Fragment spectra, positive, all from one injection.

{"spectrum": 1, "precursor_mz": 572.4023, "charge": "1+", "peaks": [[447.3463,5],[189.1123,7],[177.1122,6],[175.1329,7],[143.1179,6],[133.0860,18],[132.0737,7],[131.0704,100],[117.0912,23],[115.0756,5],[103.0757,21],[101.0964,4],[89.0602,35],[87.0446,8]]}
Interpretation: C27H58NO11+; most likely C27H54O11 as [M+NH4]+. No structure assigned. This scan alone may not settle the call. Eluted at 4.3 min.

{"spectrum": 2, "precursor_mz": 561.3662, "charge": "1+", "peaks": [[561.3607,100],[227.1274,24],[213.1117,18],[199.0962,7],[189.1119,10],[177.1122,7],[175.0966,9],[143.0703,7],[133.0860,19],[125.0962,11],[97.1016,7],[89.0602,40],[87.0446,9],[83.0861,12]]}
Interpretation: Small ions: 97.1016 C7H13+, 89.0602 C4H9O2+, 87.0446 C4H7O2+, 83.0861 C6H11+. Commonly read as 89.0602 (polyethylene glycol unit), though other structures fit. Eluted at 4.4 min.

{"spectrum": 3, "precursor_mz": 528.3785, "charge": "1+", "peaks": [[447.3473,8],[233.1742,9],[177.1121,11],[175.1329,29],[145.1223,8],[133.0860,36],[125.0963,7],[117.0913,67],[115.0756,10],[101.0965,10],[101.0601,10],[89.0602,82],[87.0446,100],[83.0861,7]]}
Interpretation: Small ions: 125.0963 C8H13O+, 117.0913 C6H13O2+, 115.0756 C6H11O2+, 101.0965 C6H13O+, 101.0601 C5H9O2+, 89.0602 C4H9O2+, 87.0446 C4H7O2+, 83.0861 C6H11+. Commonly read as 89.0602 (polyethylene glycol unit), though other structures fit. Eluted at 4.6 min.

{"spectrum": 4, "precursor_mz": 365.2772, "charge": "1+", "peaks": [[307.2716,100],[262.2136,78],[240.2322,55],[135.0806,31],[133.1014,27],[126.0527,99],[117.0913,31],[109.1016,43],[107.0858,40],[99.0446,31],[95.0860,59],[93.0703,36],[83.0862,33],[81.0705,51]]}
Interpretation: Small ions: 117.0913 C6H13O2+, 109.1016 C8H13+, 107.0858 C8H11+, 99.0446 C5H7O2+, 95.0860 C7H11+, 93.0703 C7H9+, 83.0862 C6H11+, 81.0705 C6H9+. Eluted at 4.3 min.

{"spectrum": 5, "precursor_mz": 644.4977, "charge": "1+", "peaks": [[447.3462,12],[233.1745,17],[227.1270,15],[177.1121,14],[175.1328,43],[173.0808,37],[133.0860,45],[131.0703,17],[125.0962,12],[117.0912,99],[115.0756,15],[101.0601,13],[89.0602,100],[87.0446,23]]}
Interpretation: Small ions: 117.0912 C6H13O2+, 115.0756 C6H11O2+, 101.0601 C5H9O2+, 89.0602 C4H9O2+, 87.0446 C4H7O2+. Commonly read as 89.0602 (polyethylene glycol unit), though other structures fit. Eluted at 4.5 min.

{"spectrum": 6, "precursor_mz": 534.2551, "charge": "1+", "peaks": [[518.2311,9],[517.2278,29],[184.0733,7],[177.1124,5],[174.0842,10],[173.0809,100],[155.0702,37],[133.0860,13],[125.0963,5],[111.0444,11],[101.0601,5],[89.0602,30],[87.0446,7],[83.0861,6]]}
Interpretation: C24H40NO12+; most likely C24H36O12 as [M+NH4]+. No structure assigned. Eluted at 4.6 min.
Structure candidates for C24H36O12 [M+NH4]+, most likely first: O=C1CCCCC(=O)OCCOC(=O)CCCCC(=O)OCCOC(=O)CCCCC(=O)OCCO1 (in silico) 0.22; none of these 0.78

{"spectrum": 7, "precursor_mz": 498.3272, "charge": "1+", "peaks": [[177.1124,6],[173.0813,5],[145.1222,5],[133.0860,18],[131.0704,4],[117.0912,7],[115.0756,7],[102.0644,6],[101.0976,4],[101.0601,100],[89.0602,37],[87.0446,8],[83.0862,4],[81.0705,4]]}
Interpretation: C23H48NO10+; most likely C23H44O10 as [M+NH4]+. No structure assigned. Eluted at 4.4 min.
Structure candidates for C23H44O10 [M+NH4]+, most likely first: C=CC(=O)OCCOCCOCCOCCOCCOCCOCCOCCOCCCC 0.07; C=CCOCCOCCOCCOCCOCCOCCOCCOCCOCCOC=C 0.03; none of these 0.90

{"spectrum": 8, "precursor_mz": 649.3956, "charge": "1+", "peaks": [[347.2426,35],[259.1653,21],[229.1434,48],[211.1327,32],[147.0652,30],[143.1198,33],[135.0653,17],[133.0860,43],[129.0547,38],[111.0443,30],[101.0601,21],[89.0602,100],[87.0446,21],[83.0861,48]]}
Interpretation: Small ions: 111.0443 C6H7O2+, 101.0601 C5H9O2+, 89.0602 C4H9O2+, 87.0446 C4H7O2+, 83.0861 C6H11+. Commonly read as 89.0602 (polyethylene glycol unit), though other structures fit. Eluted at 4.5 min.

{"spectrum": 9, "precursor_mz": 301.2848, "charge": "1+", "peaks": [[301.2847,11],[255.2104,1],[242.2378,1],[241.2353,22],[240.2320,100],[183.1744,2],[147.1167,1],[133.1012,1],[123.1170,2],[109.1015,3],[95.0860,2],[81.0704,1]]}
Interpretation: Likely lauramidopropyl dimethylamine oxide, CCCCCCCCCCCC(=O)NCCC[N+](C)(C)[O-] or a close isomer (C17H36N2O2, [M+H]+). Eluted at 4.5 min.
Structure candidates for C17H36N2O2 [M+H]+, most likely first: lauramidopropyl dimethylamine oxide, CCCCCCCCCCCC(=O)NCCC[N+](C)(C)[O-] 0.76; none of these 0.24

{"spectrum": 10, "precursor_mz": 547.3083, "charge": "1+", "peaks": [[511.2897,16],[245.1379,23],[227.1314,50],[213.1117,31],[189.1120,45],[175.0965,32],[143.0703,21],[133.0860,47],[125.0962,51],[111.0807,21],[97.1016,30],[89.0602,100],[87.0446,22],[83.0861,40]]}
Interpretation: Best ion formula, uncertain: C27H47O11+. Eluted at 4.5 min.

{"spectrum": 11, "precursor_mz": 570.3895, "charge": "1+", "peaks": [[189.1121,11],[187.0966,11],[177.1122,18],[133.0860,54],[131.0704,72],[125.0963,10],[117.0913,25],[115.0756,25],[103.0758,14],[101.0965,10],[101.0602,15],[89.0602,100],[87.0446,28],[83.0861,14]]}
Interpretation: Small ions: 125.0963 C8H13O+, 117.0913 C6H13O2+, 115.0756 C6H11O2+, 103.0758 C5H11O2+, 101.0602 C5H9O2+, 89.0602 C4H9O2+, 87.0446 C4H7O2+, 83.0861 C6H11+. Commonly read as 89.0602 (polyethylene glycol unit), though other structures fit. Eluted at 4.4 min.

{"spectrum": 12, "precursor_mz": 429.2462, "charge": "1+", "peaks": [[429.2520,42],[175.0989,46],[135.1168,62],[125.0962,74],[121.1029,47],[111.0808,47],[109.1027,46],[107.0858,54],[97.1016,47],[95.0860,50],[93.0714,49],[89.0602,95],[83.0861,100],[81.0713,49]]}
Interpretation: The ion is C22H37O8+. This scan alone may not settle the call. Eluted at 4.3 min.

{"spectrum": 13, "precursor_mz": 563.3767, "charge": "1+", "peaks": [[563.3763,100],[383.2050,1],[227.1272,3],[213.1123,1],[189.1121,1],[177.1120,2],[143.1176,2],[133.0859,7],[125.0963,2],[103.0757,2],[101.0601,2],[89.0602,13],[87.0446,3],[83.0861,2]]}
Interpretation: [M+Na]+ of C27H56O10; best candidate, uncertain: PPG (9), CC(O)COC(C)COC(C)COC(C)COC(C)COC(C)COC(C)COC(C)COC(C)CO. Class: Organooxygen compounds. Another ion of the same compound would help confirm this. Eluted at 4.3 min.

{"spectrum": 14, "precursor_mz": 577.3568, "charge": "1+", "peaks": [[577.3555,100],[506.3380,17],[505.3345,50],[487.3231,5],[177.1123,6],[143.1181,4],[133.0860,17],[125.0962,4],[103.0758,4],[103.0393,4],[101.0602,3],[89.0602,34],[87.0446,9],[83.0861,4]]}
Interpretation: Best ion formula, uncertain: C27H54NaO11+. Another ion of the same compound would help confirm this. Eluted at 4.3 min.

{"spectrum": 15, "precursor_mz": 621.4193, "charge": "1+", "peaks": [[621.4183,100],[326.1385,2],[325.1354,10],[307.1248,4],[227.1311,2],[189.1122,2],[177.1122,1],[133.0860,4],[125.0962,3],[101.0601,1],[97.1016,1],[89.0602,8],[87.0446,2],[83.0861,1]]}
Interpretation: The ion is C30H62NaO11+. Another ion of the same compound would help confirm this. Eluted at 4.6 min.

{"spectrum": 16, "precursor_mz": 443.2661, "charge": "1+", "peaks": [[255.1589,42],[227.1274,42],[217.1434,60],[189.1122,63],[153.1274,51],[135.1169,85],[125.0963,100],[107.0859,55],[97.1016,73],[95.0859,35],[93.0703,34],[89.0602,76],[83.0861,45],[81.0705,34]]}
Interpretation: Best ion formula, uncertain: C23H39O8+. May be an in-source fragment. Eluted at 4.5 min.

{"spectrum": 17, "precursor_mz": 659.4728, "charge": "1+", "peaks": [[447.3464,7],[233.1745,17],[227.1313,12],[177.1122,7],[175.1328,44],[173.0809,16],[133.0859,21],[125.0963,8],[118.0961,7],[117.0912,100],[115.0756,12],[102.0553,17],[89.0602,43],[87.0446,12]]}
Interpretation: Small ions: 125.0963 C8H13O+, 117.0912 C6H13O2+, 115.0756 C6H11O2+, 102.0553 C4H8NO2+, 89.0602 C4H9O2+, 87.0446 C4H7O2+. Commonly read as 89.0602 (polyethylene glycol unit), though other structures fit. Eluted at 4.6 min.

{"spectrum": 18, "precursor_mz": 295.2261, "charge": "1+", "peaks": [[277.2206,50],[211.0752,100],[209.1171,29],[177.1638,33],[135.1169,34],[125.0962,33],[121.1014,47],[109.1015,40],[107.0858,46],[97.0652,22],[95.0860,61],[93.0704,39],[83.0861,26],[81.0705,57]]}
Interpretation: C18H31O3+; most likely C18H30O3 as [M+H]+. No structure assigned. Eluted at 4.4 min.

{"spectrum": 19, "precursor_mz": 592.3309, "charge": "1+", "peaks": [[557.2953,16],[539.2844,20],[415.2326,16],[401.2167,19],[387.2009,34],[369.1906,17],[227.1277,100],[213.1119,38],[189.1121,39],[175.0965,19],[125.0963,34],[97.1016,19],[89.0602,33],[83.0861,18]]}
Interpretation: Best ion formula, uncertain: C28H50NO12+. Eluted at 4.6 min.

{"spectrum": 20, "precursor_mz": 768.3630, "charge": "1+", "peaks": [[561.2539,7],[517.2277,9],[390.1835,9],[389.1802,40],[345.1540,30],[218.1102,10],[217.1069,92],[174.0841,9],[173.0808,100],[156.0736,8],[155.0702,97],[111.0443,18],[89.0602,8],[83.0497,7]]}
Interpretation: Small ions: 111.0443 C6H7O2+, 89.0602 C4H9O2+, 83.0497 C5H7O+. Eluted at 4.3 min.

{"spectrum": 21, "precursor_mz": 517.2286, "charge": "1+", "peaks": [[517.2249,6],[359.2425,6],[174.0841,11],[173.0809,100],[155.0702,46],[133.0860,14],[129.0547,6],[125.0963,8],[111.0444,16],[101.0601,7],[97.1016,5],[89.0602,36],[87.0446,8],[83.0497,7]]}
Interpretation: C24H37O12+; most likely C24H36O12 as [M+H]+. No structure assigned. Eluted at 4.6 min.
Structure candidates for C24H36O12 [M+H]+, most likely first: O=C1CCCCC(=O)OCCOC(=O)CCCCC(=O)OCCOC(=O)CCCCC(=O)OCCO1 (in silico) 0.20; none of these 0.80

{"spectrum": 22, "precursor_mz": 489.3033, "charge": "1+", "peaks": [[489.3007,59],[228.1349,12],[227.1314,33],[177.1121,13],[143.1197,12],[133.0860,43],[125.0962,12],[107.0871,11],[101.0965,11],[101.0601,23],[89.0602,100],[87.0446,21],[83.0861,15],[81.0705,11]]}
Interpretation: Small ions: 101.0965 C6H13O+, 101.0601 C5H9O2+, 89.0602 C4H9O2+, 87.0446 C4H7O2+, 83.0861 C6H11+, 81.0705 C6H9+. Commonly read as 89.0602 (polyethylene glycol unit), though other structures fit. Eluted at 4.5 min.

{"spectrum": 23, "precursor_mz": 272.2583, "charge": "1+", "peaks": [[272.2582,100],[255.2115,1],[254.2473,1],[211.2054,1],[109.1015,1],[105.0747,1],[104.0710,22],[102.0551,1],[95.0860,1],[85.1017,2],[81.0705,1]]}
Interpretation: Likely 2-(Dodecyldimethylammonio)acetate, CCCCCCCCCCCC[N+](C)(C)CC(=O)[O-] or a close isomer (C16H33NO2, [M+H]+). Eluted at 4.6 min.
Structure candidates for C16H33NO2 [M+H]+, most likely first: 2-(Dodecyldimethylammonio)acetate, CCCCCCCCCCCC[N+](C)(C)CC(=O)[O-] 0.78; none of these 0.22

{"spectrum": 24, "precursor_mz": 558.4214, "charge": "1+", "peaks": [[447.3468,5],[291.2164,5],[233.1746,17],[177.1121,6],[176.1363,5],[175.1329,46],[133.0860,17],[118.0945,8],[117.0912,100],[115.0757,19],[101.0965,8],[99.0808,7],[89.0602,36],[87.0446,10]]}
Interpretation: [M+NH4]+ of C27H56O10; a weak lead is PPG (9), CC(O)COC(C)COC(C)COC(C)COC(C)COC(C)COC(C)COC(C)COC(C)CO or something close to it. Eluted at 4.3 min.
Structure candidates for C27H56O10 [M+NH4]+, most likely first: PPG (9), CC(O)COC(C)COC(C)COC(C)COC(C)COC(C)COC(C)COC(C)COC(C)CO 0.35; none of these 0.65

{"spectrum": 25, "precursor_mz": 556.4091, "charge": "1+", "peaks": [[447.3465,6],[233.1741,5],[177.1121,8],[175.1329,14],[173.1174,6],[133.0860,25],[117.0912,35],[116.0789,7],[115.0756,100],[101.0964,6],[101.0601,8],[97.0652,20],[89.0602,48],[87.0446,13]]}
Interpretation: Small ions: 117.0912 C6H13O2+, 115.0756 C6H11O2+, 101.0964 C6H13O+, 101.0601 C5H9O2+, 97.0652 C6H9O+, 89.0602 C4H9O2+, 87.0446 C4H7O2+. Commonly read as 89.0602 (polyethylene glycol unit), though other structures fit. Eluted at 4.4 min.

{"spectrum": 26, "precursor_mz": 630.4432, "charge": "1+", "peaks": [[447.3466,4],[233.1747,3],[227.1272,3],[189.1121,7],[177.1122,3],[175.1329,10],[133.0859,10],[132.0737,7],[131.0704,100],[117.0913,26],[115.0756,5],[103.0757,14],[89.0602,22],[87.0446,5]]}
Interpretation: C30H64NO12+; most likely C30H60O12 as [M+NH4]+. No structure assigned. This scan alone may not settle the call. Eluted at 4.6 min.
Structure candidates for C30H60O12 [M+NH4]+, most likely first: CC(O)COC(C)COC(C)COC(C)COC(C)COC(C)COC(C)COC(C)COC(C)COC(C)C(=O)O (in silico) 0.07; CC(O)COC(C)COC(C)COC(C)COC(C)COC(C)COC(C)COC(C)COC(C)COCCC(=O)O 0.05; none of these 0.88

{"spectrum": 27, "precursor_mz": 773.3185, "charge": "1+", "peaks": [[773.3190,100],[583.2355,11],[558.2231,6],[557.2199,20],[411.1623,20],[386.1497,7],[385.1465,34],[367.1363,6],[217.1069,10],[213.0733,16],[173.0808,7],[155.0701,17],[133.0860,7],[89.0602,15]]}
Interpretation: Best ion formula, uncertain: C34H54NaO18+. Eluted at 4.3 min.
Structure candidates for C34H54O18 [M+Na]+, most likely first: O=C(CCCCC(=O)OCCOC(=O)CCCCC(=O)OCCOC(=O)CCCCC(=O)OCCOC(=O)CCCCC(=O)OCCO)OCCO (in silico) 0.10; none of these 0.90

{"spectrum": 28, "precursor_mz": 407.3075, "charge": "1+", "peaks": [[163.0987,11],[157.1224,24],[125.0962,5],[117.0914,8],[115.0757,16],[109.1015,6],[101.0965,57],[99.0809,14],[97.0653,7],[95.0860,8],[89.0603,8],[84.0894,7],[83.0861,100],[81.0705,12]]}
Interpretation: Tentative formulas, best first: C27H39N2O+ (score 0.09, explains 59%). Small ions: 117.0914 C6H13O2+, 115.0757 C6H11O2+, 101.0965 C6H13O+, 99.0809 C6H11O+, 95.0860 C7H11+, 89.0603 C4H9O2+, 83.0861 C6H11+, 81.0705 C6H9+. Eluted at 4.6 min.

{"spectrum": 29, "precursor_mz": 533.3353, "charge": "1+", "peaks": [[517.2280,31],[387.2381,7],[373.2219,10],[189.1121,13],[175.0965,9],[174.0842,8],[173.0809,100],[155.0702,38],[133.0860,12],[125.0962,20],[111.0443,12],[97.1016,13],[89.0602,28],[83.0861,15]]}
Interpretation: Small ions: 111.0443 C6H7O2+, 97.1016 C7H13+, 89.0602 C4H9O2+, 83.0861 C6H11+. Commonly read as 89.0602 (polyethylene glycol unit), though other structures fit. Eluted at 4.5 min.

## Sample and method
Sample origin: Homo sapiens
Mass spectrometer: Q Exactive
Preparation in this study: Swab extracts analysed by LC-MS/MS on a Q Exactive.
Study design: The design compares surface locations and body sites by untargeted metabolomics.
This injection: area: right; material: skin swab
Study: MS Human habitat Group 3
